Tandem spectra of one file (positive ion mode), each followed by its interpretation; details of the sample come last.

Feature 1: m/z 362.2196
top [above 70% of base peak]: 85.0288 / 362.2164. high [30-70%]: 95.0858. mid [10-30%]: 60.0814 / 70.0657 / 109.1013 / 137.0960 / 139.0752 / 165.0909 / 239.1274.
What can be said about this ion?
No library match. No formula scored well. Fragments with one fitting formula: 109.1013 C8H13+, 95.0858 C7H11+, 85.0288 C4H5O2+, 70.0657 C4H8N+, 60.0814 C3H10N+. Commonly read as 85.0288 (the acylcarnitine marker), 70.0657 (proline immonium), though other structures fit. tR 2.2 min.

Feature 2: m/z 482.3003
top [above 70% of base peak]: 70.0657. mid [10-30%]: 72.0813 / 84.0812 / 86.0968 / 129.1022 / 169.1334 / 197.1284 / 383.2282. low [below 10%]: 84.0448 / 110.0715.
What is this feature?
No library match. Candidate ion formulas, none certain: C28H40N3O4+ 0.38. Fragments with one fitting formula: 110.0715 C5H8N3+, 86.0968 C5H12N+, 84.0812 C5H10N+, 84.0448 C4H6NO+, 72.0813 C4H10N+, 70.0657 C4H8N+. Commonly read as 86.0968 (leucine or isoleucine immonium), 84.0812 (lysine or pipecolate immonium), 70.0657 (proline immonium), though other structures fit. tR 2.2 min.

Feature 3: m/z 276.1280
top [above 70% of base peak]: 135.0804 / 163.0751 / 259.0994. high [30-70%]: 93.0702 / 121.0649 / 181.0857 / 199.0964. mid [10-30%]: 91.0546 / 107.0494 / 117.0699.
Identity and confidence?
Ion formula probably C12H22NO4S+. tR 2.2 min.
Peak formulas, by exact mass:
  259.0994 = C12H19O4S+ (loss of NH3)
  199.0964 = C10H15O4+ (loss of C2H7NS)
  181.0857 = C10H13O3+ (loss of C2H9NOS)
  163.0751 = C10H11O2+ (loss of C2H11NO2S)
  135.0804 = C9H11O+ (loss of C3H11NO3S)
  121.0649 = C8H9O+ (loss of C4H13NO3S)
  117.0699 = C9H9+ (loss of C3H13NO4S)
  107.0494 = C7H7O+ (loss of C5H15NO3S)
  93.0702 = C7H9+ (loss of C5H13NO4S)
  91.0546 = C7H7+ (loss of C5H15NO4S)

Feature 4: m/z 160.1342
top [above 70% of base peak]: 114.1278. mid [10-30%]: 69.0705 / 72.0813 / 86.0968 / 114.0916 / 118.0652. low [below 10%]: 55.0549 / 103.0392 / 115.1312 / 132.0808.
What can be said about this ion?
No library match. No formula scored well. Mass differences fit C3H9NO2 to 69.0705. Fragments with one fitting formula: 114.1278 C7H16N+, 114.0916 C6H12NO+, 86.0968 C5H12N+, 72.0813 C4H10N+, 69.0705 C5H9+, 55.0549 C4H7+. tR 2.2 min.

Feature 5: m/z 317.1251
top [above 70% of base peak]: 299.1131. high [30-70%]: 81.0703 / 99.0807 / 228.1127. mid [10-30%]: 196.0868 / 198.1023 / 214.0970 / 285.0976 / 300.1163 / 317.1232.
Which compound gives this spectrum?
Likely formula C15H16N4O4 ([M+H]+, ion C15H17N4O4+). This scan alone may not settle the call. tR 2.3 min.
Peak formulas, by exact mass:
  317.1232 = precursor
  299.1131 = C15H15N4O3+ (loss of H2O)
  285.0976 = C14H13N4O3+ (loss of CH4O)
  228.1127 = C13H14N3O+ (loss of C2H3NO3)
  214.0970 = C12H12N3O+ (loss of C3H5NO3)
  198.1023 = C12H12N3+ (loss of C3H5NO4)
  196.0868 = C12H10N3+ (loss of C3H7NO4)
  99.0807 = C6H11O+
  81.0703 = C6H9+

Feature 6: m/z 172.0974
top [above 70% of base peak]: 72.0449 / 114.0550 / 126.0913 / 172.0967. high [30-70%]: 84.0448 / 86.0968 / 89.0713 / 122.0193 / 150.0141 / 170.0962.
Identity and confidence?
Likely formula C8H13NO3 ([M+H]+, ion C8H14NO3+). tR 2.1 min.
Peak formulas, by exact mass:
  172.0967 = precursor
  126.0913 = C7H12NO+ (loss of CH2O2)
  114.0550 = C5H8NO2+ (loss of C3H6O)
  86.0968 = C5H12N+ (loss of C3H2O3)
  84.0448 = C4H6NO+ (loss of C4H8O2)
  72.0449 = C3H6NO+ (loss of C5H8O2)

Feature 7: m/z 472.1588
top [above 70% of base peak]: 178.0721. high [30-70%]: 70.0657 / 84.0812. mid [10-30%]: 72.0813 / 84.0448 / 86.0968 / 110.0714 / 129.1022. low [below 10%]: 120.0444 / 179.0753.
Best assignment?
Ion formula probably C20H22N7O7+. This scan alone may not settle the call. tR 2.1 min.
Peak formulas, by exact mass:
  129.1022 = C6H13N2O+
  120.0444 = C7H6NO+
  110.0714 = C5H8N3+
  86.0968 = C5H12N+
  84.0812 = C5H10N+
  84.0448 = C4H6NO+
  72.0813 = C4H10N+
  70.0657 = C4H8N+
Candidates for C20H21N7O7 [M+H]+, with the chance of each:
  10-Formyldihydrofolate, Nc1nc2c(c(=O)[nH]1)N=C(CN(C=O)c1ccc(C(=O)NC(CCC(=O)O)C(=O)O)cc1)CN2: 41%
  Nc1nc2c(c(=O)[nH]1)N=C(CNc1ccc(C(=O)NC(CCC(=O)OC=O)C(=O)O)cc1)CN2: 5%
  Nc1nc2c(c(=O)[nH]1)N(C=O)C(CNc1ccc(C(=O)NC(CCC(=O)O)C(=O)O)cc1)C=N2: 3%
  Nc1nc2c(c(=O)[nH]1)N=C(CNc1ccc(C(=O)N(C=O)C(CCC(=O)O)C(=O)O)cc1)CN2: 3%
  none of these: 48%

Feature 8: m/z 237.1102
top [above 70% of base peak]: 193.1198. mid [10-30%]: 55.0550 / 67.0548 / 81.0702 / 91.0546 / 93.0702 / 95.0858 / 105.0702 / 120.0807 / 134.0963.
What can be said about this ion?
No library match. No formula scored well. Fragments with one fitting formula: 134.0963 C9H12N+, 120.0807 C8H10N+, 95.0858 C7H11+, 93.0702 C7H9+, 81.0702 C6H9+, 67.0548 C5H7+, 55.0550 C4H7+. Commonly read as 120.0807 (phenylalanine immonium), though other structures fit. tR 2.4 min.

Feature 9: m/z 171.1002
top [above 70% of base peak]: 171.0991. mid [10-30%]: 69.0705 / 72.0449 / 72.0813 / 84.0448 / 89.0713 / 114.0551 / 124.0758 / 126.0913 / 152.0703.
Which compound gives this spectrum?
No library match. No formula scored well. Fragments with one fitting formula: 124.0758 C7H10NO+, 114.0551 C5H8NO2+, 69.0705 C5H9+. tR 2.2 min.

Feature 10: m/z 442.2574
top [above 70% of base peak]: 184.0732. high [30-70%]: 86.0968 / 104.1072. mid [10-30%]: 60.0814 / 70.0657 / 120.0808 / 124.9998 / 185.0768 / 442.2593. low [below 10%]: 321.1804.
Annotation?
Tentatively the lipid LPC 11:0;O (C19H40NO8P, [M+H]+). This scan alone may not settle the call. tR 2.4 min.
Peak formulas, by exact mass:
  442.2593 = precursor
  184.0732 = C5H15NO4P+
  124.9998 = C2H6O4P+
  120.0808 = C8H10N+
  104.1072 = C5H14NO+
  86.0968 = C5H12N+
  70.0657 = C4H8N+
  60.0814 = C3H10N+

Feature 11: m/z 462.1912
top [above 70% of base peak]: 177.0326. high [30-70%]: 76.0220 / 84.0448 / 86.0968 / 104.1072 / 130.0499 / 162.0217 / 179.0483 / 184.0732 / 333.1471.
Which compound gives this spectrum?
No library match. Candidate ion formulas, none certain: C19H32N3O8S+ 0.14. Fragments with one fitting formula: 130.0499 C5H8NO3+, 104.1072 C5H14NO+, 86.0968 C5H12N+, 84.0448 C4H6NO+. Commonly read as 104.1072 (choline), 84.0448 (glutamate or glutamine fragment), though other structures fit. tR 2.4 min.

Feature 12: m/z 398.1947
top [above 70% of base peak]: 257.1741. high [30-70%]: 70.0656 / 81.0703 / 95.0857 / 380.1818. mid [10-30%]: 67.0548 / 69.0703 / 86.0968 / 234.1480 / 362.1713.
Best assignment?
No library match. No formula scored well. Fragments with one fitting formula: 95.0857 C7H11+, 86.0968 C5H12N+, 81.0703 C6H9+, 70.0656 C4H8N+, 69.0703 C5H9+, 67.0548 C5H7+. Commonly read as 70.0656 (proline immonium), though other structures fit. tR 2.4 min.

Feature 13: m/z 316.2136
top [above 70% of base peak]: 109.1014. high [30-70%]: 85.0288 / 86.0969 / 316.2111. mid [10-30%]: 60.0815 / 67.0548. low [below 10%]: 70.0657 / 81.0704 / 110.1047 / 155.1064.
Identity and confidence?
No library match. No formula scored well. Fragments with one fitting formula: 109.1014 C8H13+, 86.0969 C5H12N+, 85.0288 C4H5O2+, 81.0704 C6H9+, 70.0657 C4H8N+, 67.0548 C5H7+, 60.0815 C3H10N+. Commonly read as 86.0969 (leucine or isoleucine immonium), 85.0288 (the acylcarnitine marker), though other structures fit. tR 2.3 min.

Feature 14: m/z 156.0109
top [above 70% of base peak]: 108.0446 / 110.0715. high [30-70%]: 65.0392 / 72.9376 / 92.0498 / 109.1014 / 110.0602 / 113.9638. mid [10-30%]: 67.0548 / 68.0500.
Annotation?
[M+H-H2O]+ of C6H7NO3S, probably Sulfanilic acid, Nc1ccc(S(=O)(=O)O)cc1. Some main peaks are unassigned, so the spectrum may be mixed. tR 2.4 min.

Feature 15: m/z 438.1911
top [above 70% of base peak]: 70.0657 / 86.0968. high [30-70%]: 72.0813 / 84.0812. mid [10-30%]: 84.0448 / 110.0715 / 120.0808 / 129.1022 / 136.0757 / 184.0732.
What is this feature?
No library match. No formula scored well. Fragments with one fitting formula: 120.0808 C8H10N+, 110.0715 C5H8N3+, 86.0968 C5H12N+, 84.0812 C5H10N+, 84.0448 C4H6NO+, 72.0813 C4H10N+, 70.0657 C4H8N+. Commonly read as 120.0808 (phenylalanine immonium), 110.0715 (histidine immonium), 84.0812 (lysine or pipecolate immonium), though other structures fit. tR 2.3 min.

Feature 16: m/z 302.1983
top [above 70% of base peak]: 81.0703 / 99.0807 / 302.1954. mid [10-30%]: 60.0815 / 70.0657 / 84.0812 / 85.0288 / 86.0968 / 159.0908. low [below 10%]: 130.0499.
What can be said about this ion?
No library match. Candidate ion formulas, none certain: C14H29N3O2P+ 0.26. Fragments with one fitting formula: 99.0807 C6H11O+, 86.0968 C5H12N+, 85.0288 C4H5O2+, 84.0812 C5H10N+, 81.0703 C6H9+, 70.0657 C4H8N+, 60.0815 C3H10N+. Commonly read as 86.0968 (leucine or isoleucine immonium), 85.0288 (the acylcarnitine marker), 70.0657 (proline immonium), though other structures fit. tR 2.3 min.

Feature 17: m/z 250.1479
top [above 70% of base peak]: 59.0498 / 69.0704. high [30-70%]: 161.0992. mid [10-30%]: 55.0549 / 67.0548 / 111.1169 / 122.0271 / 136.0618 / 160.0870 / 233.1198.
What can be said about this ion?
Likely formula C11H23NO3S ([M+H]+, ion C11H24NO3S+). tR 2.4 min.
Peak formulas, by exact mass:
  161.0992 = C8H17OS+ (loss of C3H7NO2)
  122.0271 = C3H8NO2S+ (loss of C8H16O)
  111.1169 = C8H15+ (loss of C3H9NO3S)
  69.0704 = C5H9+ (loss of C6H15NO3S)
  67.0548 = C5H7+ (loss of C6H17NO3S)
  59.0498 = C3H7O+ (loss of C8H17NO2S)
  55.0549 = C4H7+ (loss of C7H17NO3S)
Candidates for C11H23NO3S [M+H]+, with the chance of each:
  2-amino-3-(8-hydroxyoctylsulfanyl)propanoic acid, NC(CSCCCCCCCCO)C(=O)O: 12%
  CCCCCC(O)CCSCC(N)C(=O)O (in silico): 5%
  CCCCCCC(O)CSCC(N)C(=O)O (in silico): 3%
  none of these: 80%

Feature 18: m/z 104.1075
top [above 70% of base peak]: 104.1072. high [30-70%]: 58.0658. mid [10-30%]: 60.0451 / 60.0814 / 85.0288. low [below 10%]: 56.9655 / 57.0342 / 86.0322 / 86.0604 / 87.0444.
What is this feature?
Ion formula probably C5H14NO+. tR 2.0 min.
Peak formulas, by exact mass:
  104.1072 = precursor
  60.0814 = C3H10N+ (loss of C2H4O)
  60.0451 = C2H6NO+ (loss of C3H8)
  58.0658 = C3H8N+ (loss of C2H6O)
  57.0342 = C3H5O+ (loss of C2H9N)

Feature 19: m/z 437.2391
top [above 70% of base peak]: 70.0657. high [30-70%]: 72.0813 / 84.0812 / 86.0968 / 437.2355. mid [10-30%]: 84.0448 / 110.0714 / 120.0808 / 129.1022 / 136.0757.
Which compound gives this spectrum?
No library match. Candidate ion formulas, none certain: C21H33N4O6+ 0.17. Fragments with one fitting formula: 120.0808 C8H10N+, 110.0714 C5H8N3+, 86.0968 C5H12N+, 84.0812 C5H10N+, 84.0448 C4H6NO+, 72.0813 C4H10N+, 70.0657 C4H8N+. Commonly read as 120.0808 (phenylalanine immonium), 110.0714 (histidine immonium), 84.0812 (lysine or pipecolate immonium), though other structures fit. tR 2.3 min.

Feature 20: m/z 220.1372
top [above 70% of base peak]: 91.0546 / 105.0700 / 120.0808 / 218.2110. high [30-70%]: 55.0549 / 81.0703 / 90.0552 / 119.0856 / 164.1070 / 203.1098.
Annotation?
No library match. No formula scored well. Fragments with one fitting formula: 90.0552 C3H8NO2+, 55.0549 C4H7+. tR 2.4 min.

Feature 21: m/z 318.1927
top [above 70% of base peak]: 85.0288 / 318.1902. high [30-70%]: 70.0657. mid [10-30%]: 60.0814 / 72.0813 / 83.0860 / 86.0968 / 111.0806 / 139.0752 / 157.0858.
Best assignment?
Tentatively the lipid CAR 8:1;O2 (C15H27NO6, [M+H]+). tR 2.2 min.
Peak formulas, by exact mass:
  318.1902 = precursor
  157.0858 = C8H13O3+ (loss of C7H15NO3)
  139.0752 = C8H11O2+ (loss of C7H17NO4)
  111.0806 = C7H11O+
  86.0968 = C5H12N+
  85.0288 = C4H5O2+
  83.0860 = C6H11+
  72.0813 = C4H10N+
  70.0657 = C4H8N+
  60.0814 = C3H10N+

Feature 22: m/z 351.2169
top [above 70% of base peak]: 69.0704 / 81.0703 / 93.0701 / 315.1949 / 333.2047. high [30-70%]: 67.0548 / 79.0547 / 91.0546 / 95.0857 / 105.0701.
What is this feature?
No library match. No formula scored well. Fragments with one fitting formula: 105.0701 C8H9+, 95.0857 C7H11+, 93.0701 C7H9+, 91.0546 C7H7+, 81.0703 C6H9+, 79.0547 C6H7+, 69.0704 C5H9+, 67.0548 C5H7+. Commonly read as 91.0546 (benzyl or tropylium), though other structures fit. tR 2.4 min.

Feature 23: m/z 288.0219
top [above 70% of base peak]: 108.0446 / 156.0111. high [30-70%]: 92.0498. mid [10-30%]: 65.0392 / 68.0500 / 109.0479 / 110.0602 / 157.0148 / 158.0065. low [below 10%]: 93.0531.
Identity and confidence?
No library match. No formula scored well. Fragments with one fitting formula: 108.0446 C6H6NO+, 68.0500 C4H6N+, 65.0392 C5H5+. tR 2.4 min.

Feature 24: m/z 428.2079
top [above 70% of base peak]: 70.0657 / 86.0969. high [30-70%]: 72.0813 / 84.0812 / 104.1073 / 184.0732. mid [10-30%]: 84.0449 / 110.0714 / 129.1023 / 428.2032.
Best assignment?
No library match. No formula scored well. Fragments with one fitting formula: 110.0714 C5H8N3+, 104.1073 C5H14NO+, 86.0969 C5H12N+, 84.0812 C5H10N+, 84.0449 C4H6NO+, 72.0813 C4H10N+, 70.0657 C4H8N+. Commonly read as 110.0714 (histidine immonium), 104.1073 (choline), 84.0812 (lysine or pipecolate immonium), though other structures fit. tR 2.3 min.

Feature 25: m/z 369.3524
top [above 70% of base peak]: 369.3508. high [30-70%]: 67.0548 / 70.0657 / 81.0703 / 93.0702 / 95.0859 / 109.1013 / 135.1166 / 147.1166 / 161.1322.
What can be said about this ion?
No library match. No formula scored well. Fragments with one fitting formula: 161.1322 C12H17+, 147.1166 C11H15+, 135.1166 C10H15+, 109.1013 C8H13+, 95.0859 C7H11+, 93.0702 C7H9+, 81.0703 C6H9+, 70.0657 C4H8N+, 67.0548 C5H7+. Commonly read as 70.0657 (proline immonium), though other structures fit. tR 2.4 min.

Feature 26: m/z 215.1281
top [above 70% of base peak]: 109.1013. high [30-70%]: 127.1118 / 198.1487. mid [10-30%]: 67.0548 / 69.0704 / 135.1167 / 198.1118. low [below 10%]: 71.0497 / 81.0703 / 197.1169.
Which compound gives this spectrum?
Likely formula C11H18O4 ([M+H]+, ion C11H19O4+). tR 2.5 min.
Peak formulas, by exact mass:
  197.1169 = C11H17O3+ (loss of H2O)
  135.1167 = C10H15+ (loss of CH4O4)
  127.1118 = C8H15O+ (loss of C3H4O3)
  109.1013 = C8H13+ (loss of C3H6O4)
  81.0703 = C6H9+ (loss of C5H10O4)
  71.0497 = C4H7O+ (loss of C7H12O3)
  69.0704 = C5H9+ (loss of C6H10O4)
  67.0548 = C5H7+ (loss of C6H12O4)

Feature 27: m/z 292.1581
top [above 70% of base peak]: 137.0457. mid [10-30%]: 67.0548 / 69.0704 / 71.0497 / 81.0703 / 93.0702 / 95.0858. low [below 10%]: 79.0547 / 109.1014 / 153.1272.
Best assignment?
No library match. No formula scored well. Fragments with one fitting formula: 109.1014 C8H13+, 95.0858 C7H11+, 93.0702 C7H9+, 81.0703 C6H9+, 79.0547 C6H7+, 71.0497 C4H7O+, 69.0704 C5H9+, 67.0548 C5H7+. tR 2.4 min.

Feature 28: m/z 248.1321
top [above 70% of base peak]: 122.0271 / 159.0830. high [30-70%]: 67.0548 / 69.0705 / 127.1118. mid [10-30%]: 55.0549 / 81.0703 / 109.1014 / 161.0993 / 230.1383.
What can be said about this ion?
Likely formula C11H21NO3S ([M+H]+, ion C11H22NO3S+). Likely class: Carboxylic acids and derivatives. tR 2.4 min.
Peak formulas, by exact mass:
  161.0993 = C8H17OS+ (loss of C3H5NO2)
  127.1118 = C8H15O+ (loss of C3H7NO2S)
  122.0271 = C3H8NO2S+ (loss of C8H14O)
  109.1014 = C8H13+ (loss of C3H9NO3S)
  81.0703 = C6H9+ (loss of C5H13NO3S)
  69.0705 = C5H9+ (loss of C6H13NO3S)
  67.0548 = C5H7+ (loss of C6H15NO3S)
  55.0549 = C4H7+ (loss of C7H15NO3S)
Candidates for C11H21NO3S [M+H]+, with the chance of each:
  CCCCCC(=O)CCSCC(N)C(=O)O (in silico): 16%
  none of these: 84%

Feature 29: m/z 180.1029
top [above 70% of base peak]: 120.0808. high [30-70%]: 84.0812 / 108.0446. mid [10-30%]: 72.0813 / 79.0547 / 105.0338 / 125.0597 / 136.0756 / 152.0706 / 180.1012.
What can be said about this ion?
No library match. No formula scored well. Fragments with one fitting formula: 120.0808 C8H10N+, 108.0446 C6H6NO+, 84.0812 C5H10N+, 79.0547 C6H7+, 72.0813 C4H10N+. Commonly read as 120.0808 (phenylalanine immonium), 84.0812 (lysine or pipecolate immonium), though other structures fit. tR 2.1 min.

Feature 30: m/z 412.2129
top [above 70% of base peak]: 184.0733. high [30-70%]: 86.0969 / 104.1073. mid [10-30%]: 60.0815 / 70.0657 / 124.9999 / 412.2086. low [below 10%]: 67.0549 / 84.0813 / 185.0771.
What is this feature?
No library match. No formula scored well. Fragments with one fitting formula: 104.1073 C5H14NO+, 86.0969 C5H12N+, 84.0813 C5H10N+, 70.0657 C4H8N+, 67.0549 C5H7+, 60.0815 C3H10N+. Commonly read as 104.1073 (choline), 70.0657 (proline immonium), though other structures fit. tR 2.3 min.

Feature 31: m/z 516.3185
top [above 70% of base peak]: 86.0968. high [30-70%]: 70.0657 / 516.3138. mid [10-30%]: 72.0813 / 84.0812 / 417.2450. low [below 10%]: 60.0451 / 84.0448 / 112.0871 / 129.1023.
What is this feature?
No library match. No formula scored well. Fragments with one fitting formula: 112.0871 C5H10N3+, 86.0968 C5H12N+, 84.0812 C5H10N+, 84.0448 C4H6NO+, 72.0813 C4H10N+, 70.0657 C4H8N+, 60.0451 C2H6NO+. Commonly read as 86.0968 (leucine or isoleucine immonium), 84.0812 (lysine or pipecolate immonium), 70.0657 (proline immonium), though other structures fit. tR 2.3 min.

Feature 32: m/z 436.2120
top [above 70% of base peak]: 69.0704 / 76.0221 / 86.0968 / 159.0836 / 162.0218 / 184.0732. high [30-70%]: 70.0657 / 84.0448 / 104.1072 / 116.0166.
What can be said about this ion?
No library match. Candidate ion formulas, none certain: C21H35NNaO5S+ 0.09. Fragments with one fitting formula: 104.1072 C5H14NO+, 86.0968 C5H12N+, 84.0448 C4H6NO+, 70.0657 C4H8N+, 69.0704 C5H9+. Commonly read as 104.1072 (choline), 84.0448 (glutamate or glutamine fragment), 70.0657 (proline immonium), though other structures fit. tR 2.4 min.

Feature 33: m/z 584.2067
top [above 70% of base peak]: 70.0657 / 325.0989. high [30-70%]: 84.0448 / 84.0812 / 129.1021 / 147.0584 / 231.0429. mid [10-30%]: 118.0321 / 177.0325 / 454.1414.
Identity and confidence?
Ion formula probably C21H38N5O10S2+. tR 2.0 min.
Peak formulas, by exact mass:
  147.0584 = C5H11N2OS+
  129.1021 = C6H13N2O+
  118.0321 = C4H8NOS+
  84.0812 = C5H10N+
  84.0448 = C4H6NO+
  70.0657 = C4H8N+
Candidates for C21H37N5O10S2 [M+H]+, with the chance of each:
  CC(C)(CO)C(O)C(=O)NCCC(=O)NCCSSCC(NC(=O)CCC(N)C(=O)O)C(=O)NCC(=O)O (in silico): 16%
  none of these: 84%

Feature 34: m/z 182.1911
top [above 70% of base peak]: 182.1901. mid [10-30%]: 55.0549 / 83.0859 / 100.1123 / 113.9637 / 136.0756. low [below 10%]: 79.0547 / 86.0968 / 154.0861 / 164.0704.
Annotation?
Ion formula probably C12H24N+. tR 2.4 min.

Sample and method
Organism or sample type: Mus musculus
Instrument: Q Exactive Plus
Study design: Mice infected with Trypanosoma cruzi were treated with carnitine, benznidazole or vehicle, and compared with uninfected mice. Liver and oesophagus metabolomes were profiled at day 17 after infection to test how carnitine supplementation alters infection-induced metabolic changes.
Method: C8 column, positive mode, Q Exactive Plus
Strain: C3H/HeJ
Treatment: infected, carnitine
Material: liver
Time: 17 days after infection
Health: acute Chagas disease
Title: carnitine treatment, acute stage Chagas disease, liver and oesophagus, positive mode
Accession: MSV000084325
